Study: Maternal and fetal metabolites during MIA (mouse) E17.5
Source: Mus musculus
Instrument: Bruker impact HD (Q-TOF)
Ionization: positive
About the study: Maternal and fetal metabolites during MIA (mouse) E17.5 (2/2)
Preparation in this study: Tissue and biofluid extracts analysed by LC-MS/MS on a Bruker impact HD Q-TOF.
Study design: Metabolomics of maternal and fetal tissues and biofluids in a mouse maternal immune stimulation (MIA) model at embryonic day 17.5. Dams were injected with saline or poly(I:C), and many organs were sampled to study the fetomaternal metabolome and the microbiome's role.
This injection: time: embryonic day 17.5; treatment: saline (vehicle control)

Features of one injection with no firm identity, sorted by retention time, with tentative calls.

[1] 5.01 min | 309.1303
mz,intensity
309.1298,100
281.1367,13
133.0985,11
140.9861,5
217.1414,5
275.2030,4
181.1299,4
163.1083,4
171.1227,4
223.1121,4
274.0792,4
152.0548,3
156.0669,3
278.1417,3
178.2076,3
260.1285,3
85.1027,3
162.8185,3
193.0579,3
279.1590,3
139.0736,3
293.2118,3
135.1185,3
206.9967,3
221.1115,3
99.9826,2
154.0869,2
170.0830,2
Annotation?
Tentative composition C14H22NaO6+.

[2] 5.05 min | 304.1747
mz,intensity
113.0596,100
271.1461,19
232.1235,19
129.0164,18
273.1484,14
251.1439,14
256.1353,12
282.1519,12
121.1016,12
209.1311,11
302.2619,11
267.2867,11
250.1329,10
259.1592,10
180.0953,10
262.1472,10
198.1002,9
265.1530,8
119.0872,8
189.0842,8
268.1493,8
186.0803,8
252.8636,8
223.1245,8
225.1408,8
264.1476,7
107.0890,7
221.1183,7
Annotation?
Tentative composition C14H26NO6+. Much of the strong signal is not assigned to this ion.

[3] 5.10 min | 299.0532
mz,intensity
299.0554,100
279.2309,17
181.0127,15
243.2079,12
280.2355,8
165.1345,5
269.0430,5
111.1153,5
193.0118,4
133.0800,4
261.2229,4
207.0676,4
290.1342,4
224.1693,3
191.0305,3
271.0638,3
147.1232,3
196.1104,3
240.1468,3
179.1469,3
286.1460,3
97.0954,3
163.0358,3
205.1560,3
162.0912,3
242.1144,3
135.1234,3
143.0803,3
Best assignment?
Neutral losses: CH2O to 269.0430. Formula: undetermined. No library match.

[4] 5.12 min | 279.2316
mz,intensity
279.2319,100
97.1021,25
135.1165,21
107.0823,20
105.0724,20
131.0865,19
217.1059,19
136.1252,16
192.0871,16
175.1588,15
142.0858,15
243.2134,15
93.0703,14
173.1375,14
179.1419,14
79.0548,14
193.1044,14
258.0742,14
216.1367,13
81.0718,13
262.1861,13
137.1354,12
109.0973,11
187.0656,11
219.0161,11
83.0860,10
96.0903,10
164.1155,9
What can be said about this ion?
Composition C18H31O2+; not identified further.

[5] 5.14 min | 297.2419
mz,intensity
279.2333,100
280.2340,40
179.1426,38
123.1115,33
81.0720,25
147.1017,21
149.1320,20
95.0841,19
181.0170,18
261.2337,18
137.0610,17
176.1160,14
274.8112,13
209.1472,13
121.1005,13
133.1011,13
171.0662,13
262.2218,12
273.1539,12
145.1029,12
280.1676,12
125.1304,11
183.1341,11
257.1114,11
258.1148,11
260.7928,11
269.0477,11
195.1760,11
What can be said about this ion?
Composition C18H33O3+; not identified further. Much of the strong signal is not assigned to this ion.

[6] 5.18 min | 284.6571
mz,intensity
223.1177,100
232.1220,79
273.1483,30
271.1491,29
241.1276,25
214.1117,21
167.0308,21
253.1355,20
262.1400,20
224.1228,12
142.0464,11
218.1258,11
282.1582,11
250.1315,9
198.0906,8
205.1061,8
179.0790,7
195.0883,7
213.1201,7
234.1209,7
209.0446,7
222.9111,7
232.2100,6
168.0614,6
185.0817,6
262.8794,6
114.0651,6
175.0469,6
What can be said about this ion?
Formula: undetermined. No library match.

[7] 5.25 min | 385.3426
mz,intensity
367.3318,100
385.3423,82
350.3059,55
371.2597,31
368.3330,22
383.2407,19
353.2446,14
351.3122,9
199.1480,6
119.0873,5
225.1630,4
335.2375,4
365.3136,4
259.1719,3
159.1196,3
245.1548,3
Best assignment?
Tentative composition C22H45N2O3+. Confidence 0.72.
Peaks:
  m/z 199.1480 C15H19+
  m/z 350.3059 C22H40NO2+ (loss of H2O + NH3)
  m/z 367.3318 C22H43N2O2+ (loss of H2O)
  m/z 385.3423 C22H45N2O3+ (precursor)

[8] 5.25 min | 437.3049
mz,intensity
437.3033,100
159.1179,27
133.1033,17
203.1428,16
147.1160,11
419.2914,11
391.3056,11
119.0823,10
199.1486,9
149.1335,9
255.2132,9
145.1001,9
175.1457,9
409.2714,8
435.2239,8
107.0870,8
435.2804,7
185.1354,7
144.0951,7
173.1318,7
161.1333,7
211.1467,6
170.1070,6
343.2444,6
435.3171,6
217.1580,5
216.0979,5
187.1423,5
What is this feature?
Tentative composition C29H41O3+.

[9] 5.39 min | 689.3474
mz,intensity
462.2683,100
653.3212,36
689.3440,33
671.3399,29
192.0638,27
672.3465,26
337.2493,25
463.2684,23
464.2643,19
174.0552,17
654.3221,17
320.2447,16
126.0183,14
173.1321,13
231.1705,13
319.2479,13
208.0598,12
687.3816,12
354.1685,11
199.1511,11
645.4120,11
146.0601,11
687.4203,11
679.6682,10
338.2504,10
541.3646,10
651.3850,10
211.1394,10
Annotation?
By mass alone: 173.1321 C13H17+, 126.0183 C5H4NO3+. Formula: undetermined. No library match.

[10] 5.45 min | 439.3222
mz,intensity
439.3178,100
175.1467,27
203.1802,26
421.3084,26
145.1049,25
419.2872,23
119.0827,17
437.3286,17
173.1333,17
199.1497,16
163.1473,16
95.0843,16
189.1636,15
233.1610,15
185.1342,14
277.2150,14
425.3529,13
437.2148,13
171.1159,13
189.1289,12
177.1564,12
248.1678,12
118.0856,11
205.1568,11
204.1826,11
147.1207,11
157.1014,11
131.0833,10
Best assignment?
Tentative composition C29H43O3+. A better scan would help confirm this.

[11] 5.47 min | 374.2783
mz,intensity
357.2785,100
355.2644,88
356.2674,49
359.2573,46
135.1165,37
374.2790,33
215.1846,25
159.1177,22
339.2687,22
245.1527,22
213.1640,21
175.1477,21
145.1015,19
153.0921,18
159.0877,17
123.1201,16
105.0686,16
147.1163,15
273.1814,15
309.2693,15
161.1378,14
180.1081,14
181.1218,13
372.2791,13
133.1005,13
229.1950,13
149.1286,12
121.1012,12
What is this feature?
Tentative composition C24H37O3+. What was isolated is the M+1 isotope of that ion.

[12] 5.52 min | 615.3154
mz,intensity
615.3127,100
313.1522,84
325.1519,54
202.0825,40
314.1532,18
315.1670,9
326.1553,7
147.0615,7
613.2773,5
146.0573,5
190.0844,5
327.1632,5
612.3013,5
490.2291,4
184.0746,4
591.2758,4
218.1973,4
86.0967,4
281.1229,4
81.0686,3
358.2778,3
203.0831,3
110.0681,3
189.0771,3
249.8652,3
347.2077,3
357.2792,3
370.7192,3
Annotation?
[M+Na]+ of C33H44N4O6; best candidate, uncertain: Urobilinogen, CCC1=C(C)C(Cc2[nH]c(Cc3[nH]c(CC4NC(=O)C(C)=C4CC)c(C)c3CCC(=O)O)c(CCC(=O)O)c2C)NC1=O. Class: Tetrapyrroles and derivatives. Confidence 0.70.
Peaks:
  m/z 86.0967 C5H12N+
  m/z 146.0573 C7H9NNaO+
  m/z 190.0844 C9H13NNaO2+
  m/z 202.0825 C7H12N3O4+
  m/z 313.1522 C16H22N2NaO3+
  m/z 325.1519 C17H22N2NaO3+
  m/z 327.1632 C12H24N4NaO5+
  m/z 490.2291 C26H33N3NaO5+
  m/z 615.3127 C33H44N4NaO6+ (precursor)
Ranked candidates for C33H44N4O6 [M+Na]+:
  Urobilinogen, CCC1=C(C)C(Cc2[nH]c(Cc3[nH]c(CC4NC(=O)C(C)=C4CC)c(C)c3CCC(=O)O)c(CCC(=O)O)c2C)NC1=O: 0.70
  CCC1=C(C)C(Cc2[nH]c(Cc3[nH]c(CC4NC(=O)C(CC)=C4C)c(C)c3CCC(=O)O)c(CCC(=O)O)c2C)NC1=O: 0.08
  none of these: 0.22

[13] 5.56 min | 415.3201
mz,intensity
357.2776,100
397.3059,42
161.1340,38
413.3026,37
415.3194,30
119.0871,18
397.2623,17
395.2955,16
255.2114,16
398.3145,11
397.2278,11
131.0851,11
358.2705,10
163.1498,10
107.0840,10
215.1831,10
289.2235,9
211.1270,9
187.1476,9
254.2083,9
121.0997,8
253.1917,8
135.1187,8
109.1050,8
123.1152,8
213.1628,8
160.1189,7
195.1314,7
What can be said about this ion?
Composition C27H43O3+; not identified further.

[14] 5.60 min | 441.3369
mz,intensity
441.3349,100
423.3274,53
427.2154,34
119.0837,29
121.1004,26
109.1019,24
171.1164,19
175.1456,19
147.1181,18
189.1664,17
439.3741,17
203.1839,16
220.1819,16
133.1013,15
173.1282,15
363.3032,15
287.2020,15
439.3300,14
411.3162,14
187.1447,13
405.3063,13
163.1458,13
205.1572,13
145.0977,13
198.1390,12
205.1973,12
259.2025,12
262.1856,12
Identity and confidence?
Tentative composition C29H45O3+.

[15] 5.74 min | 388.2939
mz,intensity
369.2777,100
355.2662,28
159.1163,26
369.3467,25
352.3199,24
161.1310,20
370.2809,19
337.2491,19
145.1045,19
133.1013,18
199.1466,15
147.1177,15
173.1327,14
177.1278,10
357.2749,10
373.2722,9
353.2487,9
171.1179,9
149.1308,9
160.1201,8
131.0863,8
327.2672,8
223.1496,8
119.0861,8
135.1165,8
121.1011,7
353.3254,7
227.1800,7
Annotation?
C25H39O3+; most likely C25H42O5 as [M+H-2H2O]+. No structure assigned. What was isolated is the M+1 isotope of that ion. Confidence 0.72.
